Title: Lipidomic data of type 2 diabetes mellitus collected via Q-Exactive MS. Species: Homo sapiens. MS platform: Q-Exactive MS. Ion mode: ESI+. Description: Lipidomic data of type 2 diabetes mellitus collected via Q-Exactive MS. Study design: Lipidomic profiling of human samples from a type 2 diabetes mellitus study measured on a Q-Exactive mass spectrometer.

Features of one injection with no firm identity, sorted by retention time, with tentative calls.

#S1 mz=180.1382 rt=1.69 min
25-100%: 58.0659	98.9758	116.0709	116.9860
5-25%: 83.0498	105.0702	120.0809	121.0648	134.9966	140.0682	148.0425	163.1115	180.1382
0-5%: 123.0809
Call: Ion formula C11H18NO+; adduct and structure open.

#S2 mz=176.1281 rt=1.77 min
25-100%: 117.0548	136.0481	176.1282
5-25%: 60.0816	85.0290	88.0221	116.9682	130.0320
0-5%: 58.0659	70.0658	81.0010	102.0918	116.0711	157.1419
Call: Tentative composition C8H18NO3+.

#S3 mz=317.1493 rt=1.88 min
25-100%: 85.0289 [C4H5O2+]	202.0861 [C12H12NO2+]
5-25%: 60.0816 [C3H10N+]	86.0322	224.0913	257.1743
0-5%: 144.1017	155.1429	159.0802	170.0598	192.0652	257.1146	285.1233
Call: Tentative composition C17H21N2O4+. Confidence 0.65.

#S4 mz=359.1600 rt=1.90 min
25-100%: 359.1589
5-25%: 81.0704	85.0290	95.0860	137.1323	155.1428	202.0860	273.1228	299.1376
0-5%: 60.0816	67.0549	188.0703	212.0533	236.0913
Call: By mass alone: 137.1323 C10H17+, 95.0860 C7H11+, 85.0290 C4H5O2+, 81.0704 C6H9+, 67.0549 C5H7+. Commonly read as 85.0290 (the acylcarnitine marker), though other structures fit.

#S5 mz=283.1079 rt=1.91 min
25-100%: 119.0492 [C8H7O+]	283.1072 [precursor]
5-25%: 251.0811
0-5%: 69.0342 [C4H5O+]	91.0547	109.1014	111.0441	120.0525	137.0961	223.0861	233.0703	247.1685	252.0834	265.1783
Call: Likely formula C16H14N2O3 ([M+H]+, ion C16H15N2O3+). Confidence 0.78.

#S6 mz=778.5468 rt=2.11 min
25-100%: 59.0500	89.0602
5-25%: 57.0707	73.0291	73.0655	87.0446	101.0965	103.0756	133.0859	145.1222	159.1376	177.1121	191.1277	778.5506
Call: By mass alone: 145.1222 C8H17O2+, 133.0859 C6H13O3+, 103.0756 C5H11O2+, 101.0965 C6H13O+, 89.0602 C4H9O2+, 87.0446 C4H7O2+, 73.0655 C4H9O+, 73.0291 C3H5O2+. Commonly read as 133.0859 (polyethylene glycol unit), 89.0602 (polyethylene glycol unit), though other structures fit.

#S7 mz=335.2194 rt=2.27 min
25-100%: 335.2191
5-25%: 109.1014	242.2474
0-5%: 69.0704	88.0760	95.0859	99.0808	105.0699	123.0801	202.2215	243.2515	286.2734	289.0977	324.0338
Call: Tentative composition C18H32NaO4+. Another ion of the same compound would help confirm this.

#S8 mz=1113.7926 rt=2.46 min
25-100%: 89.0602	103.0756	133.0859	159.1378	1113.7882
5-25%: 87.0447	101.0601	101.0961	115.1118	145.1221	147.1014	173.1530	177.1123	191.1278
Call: By mass alone: 133.0859 C6H13O3+, 115.1118 C7H15O+, 103.0756 C5H11O2+, 101.0961 C6H13O+, 101.0601 C5H9O2+, 89.0602 C4H9O2+, 87.0447 C4H7O2+. Commonly read as 133.0859 (polyethylene glycol unit), 89.0602 (polyethylene glycol unit), though other structures fit.

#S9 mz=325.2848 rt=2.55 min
25-100%: 69.0705 [C5H9+]	83.0861 [C6H11+]	95.0859 [C7H11+]	109.1015 [C8H13+]	111.1171 [C8H15+]	123.1173 [C9H15+]	127.0366	149.0595 [C9H9O2+]	282.2785	308.2592 [C19H34NO2+ (NH3 lost)]	325.2847 [precursor]
5-25%: 81.0703 [C6H9+]	105.0337 [C7H5O+]	146.0922
Call: Ion formula C19H37N2O2+; adduct and structure open. Confidence 0.92.

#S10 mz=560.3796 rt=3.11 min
25-100%: 71.0862 [C5H11+]	87.0445 [C4H7O2+]	103.0393 [C4H7O3+]	560.3779 [precursor]
5-25%: 57.0706 [C4H9+]	85.1019 [C6H13+]	86.0969	89.0602 [C4H9O2+]	92.0200	121.0648 [C8H9O+]	131.0704 [C6H11O3+]	165.0910 [C10H13O2+]	417.2118 [C20H33O9+]	543.3520
Call: [M+NH4]+ of C29H50O9; a weak lead is CCCCCCCCCc1ccc(OCCOCCOCCOCCOCCOCCOCC(=O)O)cc1 or something close to it. Confidence 0.52.
Structure candidates for C29H50O9 [M+NH4]+, most likely first: CCCCCCCCCc1ccc(OCCOCCOCCOCCOCCOCCOCC(=O)O)cc1, p=36% | CCC(C)CCC(CC)c1ccc(OCCOCCOCCOCCOCCOCCOCC(=O)O)cc1, p=8% | not listed, p=56%

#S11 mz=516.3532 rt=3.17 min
25-100%: 87.0446 [C4H7O2+]	103.0393 [C4H7O3+]	104.1074	373.1852	457.2323
5-25%: 71.0862 [C5H11+]	85.1018 [C6H13+]	86.0969	89.0602	121.0648 [C8H9O+]	131.0704 [C6H11O3+]	135.0804 [C9H11O+]	146.9815	165.0909 [C10H13O2+]
Call: Tentative composition C27H50NO8+. The call may need more than this one scan. Confidence 0.76.

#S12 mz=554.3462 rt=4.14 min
25-100%: 86.0970 [C5H12N+]	184.0730 [C5H15NO4P+]	198.0890 [C6H17NO4P+]	554.3445 [precursor]
5-25%: 60.0815 [C3H10N+]	104.1072 [C5H14NO+]	124.9998 [C2H6O4P+]	139.0148	496.3387
0-5%: 67.0550	71.0862	73.0289 [C3H5O2+]	85.1018 [C6H13+]	92.0198
Call: Likely formula C26H53NO9P ([M]+, ion C26H53NO9P+). Likely class: Glycerophospholipids. Confidence 0.90.
Structure candidates for C26H53NO9P [M]+, most likely first: CCCCCCCCCCCCCCCC(=O)OCC(COP(=O)(OC)OCC[N+](C)(C)C)OC(=O)O (in silico), p=15% | not listed, p=85%

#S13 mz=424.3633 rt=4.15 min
25-100%: 71.0862 [C5H11+]	89.0602	133.0859	407.3363
5-25%: 57.0707 [C4H9+]	85.1017 [C6H13+]	95.0859 [C7H11+]	144.0652	177.1117	239.1481	257.2479	408.3402
0-5%: 85.0291	151.0966
Call: [M+NH4]+ of C22H46O6; a weak lead is Laureth-5, CCCCCCCCCCCCOCCOCCOCCOCCOCCO or something close to it. Likely class: Organooxygen compounds. Confidence 0.58.
Structure candidates for C22H46O6 [M+NH4]+, most likely first: Laureth-5, CCCCCCCCCCCCOCCOCCOCCOCCOCCO, p=58% | not listed, p=42%

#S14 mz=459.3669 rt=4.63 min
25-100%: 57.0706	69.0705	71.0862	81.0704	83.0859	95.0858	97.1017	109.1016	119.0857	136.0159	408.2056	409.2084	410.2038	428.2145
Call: By mass alone: 119.0857 C9H11+, 109.1016 C8H13+, 97.1017 C7H13+, 95.0858 C7H11+, 83.0859 C6H11+, 81.0704 C6H9+, 71.0862 C5H11+, 69.0705 C5H9+.

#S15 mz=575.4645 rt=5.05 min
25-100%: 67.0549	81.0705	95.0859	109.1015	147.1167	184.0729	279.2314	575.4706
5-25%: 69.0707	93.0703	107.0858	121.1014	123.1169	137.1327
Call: By mass alone: 137.1327 C10H17+, 123.1169 C9H15+, 121.1014 C9H13+, 109.1015 C8H13+, 107.0858 C8H11+, 95.0859 C7H11+, 93.0703 C7H9+, 81.0705 C6H9+, 67.0549 C5H7+.

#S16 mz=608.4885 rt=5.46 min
25-100%: 67.0550 [C5H7+]	81.0706 [C6H9+]	89.0603	93.0701 [C7H9+]	95.0861 [C7H11+]	109.1014 [C8H13+]	121.1014 [C9H13+]	133.0860	217.0182	279.2330 [C18H31O2+]	413.2650	414.2695	573.4523 [C36H61O5+ (H2O + NH3 lost)]	591.3568
Call: Tentative composition C36H66NO6+. Confidence 0.69.

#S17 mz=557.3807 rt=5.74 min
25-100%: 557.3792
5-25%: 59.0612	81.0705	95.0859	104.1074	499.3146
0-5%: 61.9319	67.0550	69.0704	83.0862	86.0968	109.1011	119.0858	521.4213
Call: By mass alone: 119.0858 C9H11+, 109.1011 C8H13+, 104.1074 C5H14NO+, 95.0859 C7H11+, 86.0968 C5H12N+, 83.0862 C6H11+, 81.0705 C6H9+, 69.0704 C5H9+. Commonly read as 104.1074 (choline), 86.0968 (leucine or isoleucine immonium), though other structures fit.

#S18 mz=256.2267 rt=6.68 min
25-100%: 67.0548 [C5H7+]	69.0705 [C5H9+]	81.0705 [C6H9+]	83.0860 [C6H11+]	95.0857 [C7H11+]	97.1015 [C7H13+]	109.1014 [C8H13+]	111.1170 [C8H15+]	116.9681	123.1171 [C9H15+]	195.0363	203.1787
5-25%: 92.0198	221.1898 [C15H25O+ (H2O + NH3 lost)]
Call: Likely formula C15H26O2 ([M+NH4]+, ion C15H30NO2+). Confidence 0.85.

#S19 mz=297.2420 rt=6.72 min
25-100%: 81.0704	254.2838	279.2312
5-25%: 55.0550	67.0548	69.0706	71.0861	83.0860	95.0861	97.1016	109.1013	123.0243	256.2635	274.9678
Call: Ion formula C18H33O3+; adduct and structure open.

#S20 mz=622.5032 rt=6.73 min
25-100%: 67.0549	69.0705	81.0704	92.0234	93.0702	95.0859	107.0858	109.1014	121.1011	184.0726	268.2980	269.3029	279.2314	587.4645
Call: By mass alone: 121.1011 C9H13+, 109.1014 C8H13+, 107.0858 C8H11+, 95.0859 C7H11+, 93.0702 C7H9+, 81.0704 C6H9+, 69.0705 C5H9+, 67.0549 C5H7+.

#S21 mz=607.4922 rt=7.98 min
25-100%: 67.0548 [C5H7+]	81.0704 [C6H9+]	89.0601	95.0860 [C7H11+]	109.1013 [C8H13+]	217.0179	413.2653	589.4790
5-25%: 83.0861 [C6H11+]	93.0702 [C7H9+]	107.0857 [C8H11+]	121.1017 [C9H13+]	195.0359	571.4715
Call: Tentative composition C37H67O6+. Confidence 0.51.

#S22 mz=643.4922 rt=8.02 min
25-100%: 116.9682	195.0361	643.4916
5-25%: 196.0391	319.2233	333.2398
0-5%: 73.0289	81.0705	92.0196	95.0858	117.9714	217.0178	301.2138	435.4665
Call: By mass alone: 81.0705 C6H9+, 73.0289 C3H5O2+.

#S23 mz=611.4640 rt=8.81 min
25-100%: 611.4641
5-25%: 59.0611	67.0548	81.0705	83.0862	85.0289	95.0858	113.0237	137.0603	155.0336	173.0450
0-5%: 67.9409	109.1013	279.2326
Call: By mass alone: 173.0450 C7H9O5+, 137.0603 C8H9O2+, 113.0237 C5H5O3+, 109.1013 C8H13+, 95.0858 C7H11+, 85.0289 C4H5O2+, 83.0862 C6H11+, 81.0705 C6H9+, 67.0548 C5H7+.

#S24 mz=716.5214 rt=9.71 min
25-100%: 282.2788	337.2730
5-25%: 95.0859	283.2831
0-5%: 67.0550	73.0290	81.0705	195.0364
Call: Tentative composition C39H75NO8P+.

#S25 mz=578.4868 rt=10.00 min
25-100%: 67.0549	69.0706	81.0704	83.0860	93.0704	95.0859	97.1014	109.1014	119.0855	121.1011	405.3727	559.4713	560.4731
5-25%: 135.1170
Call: By mass alone: 135.1170 C10H15+, 121.1011 C9H13+, 119.0855 C9H11+, 109.1014 C8H13+, 97.1014 C7H13+, 95.0859 C7H11+, 93.0704 C7H9+, 83.0860 C6H11+, 81.0704 C6H9+, 67.0549 C5H7+.

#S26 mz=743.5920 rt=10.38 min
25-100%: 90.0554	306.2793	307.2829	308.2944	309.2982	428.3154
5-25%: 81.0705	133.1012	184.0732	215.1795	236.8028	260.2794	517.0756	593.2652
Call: By mass alone: 133.1012 C10H13+, 90.0554 C3H8NO2+, 81.0705 C6H9+.

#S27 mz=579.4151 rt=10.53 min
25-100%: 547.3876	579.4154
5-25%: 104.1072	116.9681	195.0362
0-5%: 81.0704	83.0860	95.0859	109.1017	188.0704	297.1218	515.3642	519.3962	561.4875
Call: Tentative composition C36H55N2O4+.

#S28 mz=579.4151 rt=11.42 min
25-100%: 547.3895 [C35H51N2O3+ (CH4O lost)]	579.4150 [precursor]
5-25%: 58.0658 [C3H8N+]	67.0549 [C5H7+]	81.0704 [C6H9+]	92.0188	95.0859 [C7H11+]	116.9682	152.1070 [C9H14NO+]	195.0362	225.1964 [C13H25N2O+]	561.4875
0-5%: 92.0251 [C6H4O+•]	109.1014 [C8H13+]
Call: Tentative composition C36H55N2O4+. Confidence 0.63.

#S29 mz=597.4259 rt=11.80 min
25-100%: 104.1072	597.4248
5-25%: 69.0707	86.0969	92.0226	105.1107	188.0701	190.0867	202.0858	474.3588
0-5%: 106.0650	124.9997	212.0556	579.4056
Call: By mass alone: 106.0650 C7H8N+, 104.1072 C5H14NO+, 86.0969 C5H12N+. Commonly read as 104.1072 (choline), 86.0969 (leucine or isoleucine immonium), though other structures fit.
